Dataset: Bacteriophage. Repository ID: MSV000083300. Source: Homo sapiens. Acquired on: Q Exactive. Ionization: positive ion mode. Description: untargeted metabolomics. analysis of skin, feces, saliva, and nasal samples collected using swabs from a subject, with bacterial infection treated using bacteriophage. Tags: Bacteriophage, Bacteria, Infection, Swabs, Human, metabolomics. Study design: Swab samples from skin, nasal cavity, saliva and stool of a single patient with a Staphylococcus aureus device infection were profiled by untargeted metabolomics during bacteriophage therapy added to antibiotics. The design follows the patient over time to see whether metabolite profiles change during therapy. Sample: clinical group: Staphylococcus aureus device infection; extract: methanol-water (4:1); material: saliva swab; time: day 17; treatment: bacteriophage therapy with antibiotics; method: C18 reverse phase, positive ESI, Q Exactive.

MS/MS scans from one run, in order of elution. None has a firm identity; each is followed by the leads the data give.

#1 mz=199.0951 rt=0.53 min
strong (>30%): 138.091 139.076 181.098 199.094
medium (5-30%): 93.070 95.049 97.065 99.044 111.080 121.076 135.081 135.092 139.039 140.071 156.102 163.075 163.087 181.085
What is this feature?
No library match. No confident formula. Mass differences fit H2O to 181.085, 2 H2O to 163.075. Fragments with one fitting formula: 140.071 C7H10NO2+, 139.076 C8H11O2+, 139.039 C7H7O3+, 138.091 C8H12NO+, 135.092 C8H11N2+, 135.081 C9H11O+, 121.076 C7H9N2+, 111.080 C7H11O+, 99.044 C5H7O2+, 97.065 C6H9O+, 95.049 C6H7O+, 93.070 C7H9+.

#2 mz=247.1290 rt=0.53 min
strong (>30%): 215.089
medium (5-30%): 60.045 [C2H6NO+] 61.040 69.070 [C5H9+] 72.045 [C3H6NO+] 72.081 [C4H10N+] 81.070 [C6H9+] 86.096 [C5H12N+] 97.065 [C6H9O+] 116.071 [C5H10NO2+] 132.102 [C6H14NO2+] 144.103 151.076 [C9H11O2+ (loss of CH8N2O3)] 168.102 [C9H14NO2+ (loss of CH5NO3)] 169.085 [C9H13O3+ (loss of CH6N2O2)] 201.124 [C9H17N2O3+ (loss of CH2O2)] 211.108 [C10H15N2O3+ (loss of 2 H2O)] 229.119 [C10H17N2O4+ (loss of H2O)]
Identity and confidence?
Tentative composition C10H19N2O5+. Estimated probability 0.59.

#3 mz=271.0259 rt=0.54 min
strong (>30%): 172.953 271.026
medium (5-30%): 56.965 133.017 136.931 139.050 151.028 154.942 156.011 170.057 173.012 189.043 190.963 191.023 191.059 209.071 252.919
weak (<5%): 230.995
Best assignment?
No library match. No confident formula. Mass differences fit HPO3 to 191.059.

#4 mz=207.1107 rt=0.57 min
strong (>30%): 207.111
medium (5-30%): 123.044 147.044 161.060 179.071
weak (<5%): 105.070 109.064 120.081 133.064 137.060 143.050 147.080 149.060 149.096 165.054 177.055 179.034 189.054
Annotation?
Ion formula C9H16N2NaO2+; adduct and structure open. This ion alone may not settle the call.

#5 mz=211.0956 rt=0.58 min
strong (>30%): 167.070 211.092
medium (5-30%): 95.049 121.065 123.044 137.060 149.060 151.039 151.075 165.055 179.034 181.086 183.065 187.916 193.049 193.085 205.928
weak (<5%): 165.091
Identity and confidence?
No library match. No confident formula. Mass differences fit CH2O to 181.086. Fragments with one fitting formula: 167.070 C9H11O3+, 123.044 C7H7O2+, 121.065 C8H9O+, 95.049 C6H7O+.

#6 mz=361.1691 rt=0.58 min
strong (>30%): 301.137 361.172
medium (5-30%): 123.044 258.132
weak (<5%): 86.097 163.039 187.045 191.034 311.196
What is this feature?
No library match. Formula candidates: C18H25N4O2S+, score 0.52. If right, neutral C18H24N4O2S, [M+H]+. If C18H25N4O2S+: assigned ions: 301.137 C17H21N2OS+, 258.132 C16H20NS+, 123.044 C7H7O2+.

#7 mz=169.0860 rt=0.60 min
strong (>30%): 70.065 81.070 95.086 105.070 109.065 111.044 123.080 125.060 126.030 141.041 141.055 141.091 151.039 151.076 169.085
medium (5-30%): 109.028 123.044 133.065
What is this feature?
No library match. No confident formula. Mass differences fit H2O to 151.076, C2H4 to 141.055, CH2O2 to 123.080, C2H4O2 to 109.065. Fragments with one fitting formula: 151.076 C9H11O2+, 141.091 C8H13O2+, 141.055 C7H9O3+, 125.060 C7H9O2+, 123.080 C8H11O+, 123.044 C7H7O2+, 111.044 C6H7O2+, 109.065 C7H9O+, 109.028 C6H5O2+, 105.070 C8H9+, 95.086 C7H11+, 81.070 C6H9+.

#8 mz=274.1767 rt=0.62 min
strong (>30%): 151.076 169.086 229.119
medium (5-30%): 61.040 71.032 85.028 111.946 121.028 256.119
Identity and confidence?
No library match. Formula candidates: C12H24N3O4+, score 0.17. Mass differences fit C2H7N to 229.119. Fragments with one fitting formula: 151.076 C9H11O2+, 85.028 C4H5O2+.

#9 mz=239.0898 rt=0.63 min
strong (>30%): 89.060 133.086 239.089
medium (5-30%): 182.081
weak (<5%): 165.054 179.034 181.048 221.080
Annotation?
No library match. No confident formula. Fragments with one fitting formula: 133.086 C6H13O3+, 89.060 C4H9O2+.

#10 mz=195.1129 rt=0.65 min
strong (>30%): 70.066 [C4H8N+] 195.113 [precursor]
medium (5-30%): 98.060 [C5H8NO+ (loss of C5H7NO)]
weak (<5%): 89.060 107.049 135.044 [C8H7O2+ (loss of C2H8N2)] 135.080 [C9H11O+ (loss of CH4N2O)] 136.048 149.060 [C9H9O2+ (loss of CH6N2)] 153.055 163.039 165.055 167.070 172.954 177.054 190.963
What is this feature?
C10H15N2O2+; most likely C10H14N2O2 as [M+H]+. No structure assigned. Estimated probability 0.81.
Possible structures for C10H14N2O2 [M+H]+ (probability): O=C1C2CCCN2C(=O)C2CCCN12: 0.41; C=CCC1NC(=O)C2CCCN2C1=O: 0.06; not listed: 0.53

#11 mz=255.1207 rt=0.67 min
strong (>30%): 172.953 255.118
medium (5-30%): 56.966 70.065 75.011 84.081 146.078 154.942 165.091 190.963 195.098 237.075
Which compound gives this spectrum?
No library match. No confident formula. Fragments with one fitting formula: 84.081 C5H10N+, 70.065 C4H8N+.

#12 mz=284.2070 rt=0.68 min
strong (>30%): 89.060 [C4H9O2+] 133.086 [C6H13O3+] 239.149 [C10H23O6+ (loss of C2H7N)]
medium (5-30%): 151.096 [C6H15O4+] 177.112 180.065
weak (<5%): 169.073 195.123 [C8H19O5+ (loss of C4H11NO)]
Annotation?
Tentatively 3,6,9,12,15-Pentaoxaheptadecan-1-ol, CCOCCOCCOCCOCCOCCO (C12H26O6, [M+NH4]+). Estimated probability 0.54.
Possible structures for C12H26O6 [M+NH4]+ (probability): 3,6,9,12,15-Pentaoxaheptadecan-1-ol, CCOCCOCCOCCOCCOCCO: 0.54; not listed: 0.46

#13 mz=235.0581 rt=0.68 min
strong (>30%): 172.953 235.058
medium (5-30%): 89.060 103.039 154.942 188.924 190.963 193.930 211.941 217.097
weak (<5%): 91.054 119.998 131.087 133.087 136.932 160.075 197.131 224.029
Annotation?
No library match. No confident formula. Fragments with one fitting formula: 103.039 C4H7O3+, 91.054 C7H7+, 89.060 C4H9O2+.

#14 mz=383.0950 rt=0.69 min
strong (>30%): 383.095 [precursor]
medium (5-30%): 185.043 [C6H10NaO5+] 221.042 [C9H10NaO5+]
weak (<5%): 50.934 74.094 114.968
Annotation?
C15H20NaO10+; most likely C15H20O10 as [M+Na]+. No structure assigned. Estimated probability 0.73.
Possible structures for C15H20O10 [M+Na]+ (probability): COc1cc(C(=O)OC2OC(CO)C(O)C(O)C2O)cc(O)c1OC: 0.07; COc1cc(C(=O)O)c(OC)cc1OC1OC(CO)C(O)C(O)C1O (in silico): 0.06; Benzoic acid + 1O, 2MeO, O-Hex, COc1cc(C(=O)OC2OC(CO)C(O)C(O)C2O)cc(OC)c1O: 0.06; Glucosyringic acid, COc1cc(C(=O)O)cc(OC)c1OC1OC(CO)C(O)C(O)C1O: 0.06; not listed: 0.75

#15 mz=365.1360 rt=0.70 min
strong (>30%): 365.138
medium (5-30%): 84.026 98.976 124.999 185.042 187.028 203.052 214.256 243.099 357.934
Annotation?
Tentative composition C20H22NaO5+. This ion alone may not settle the call.
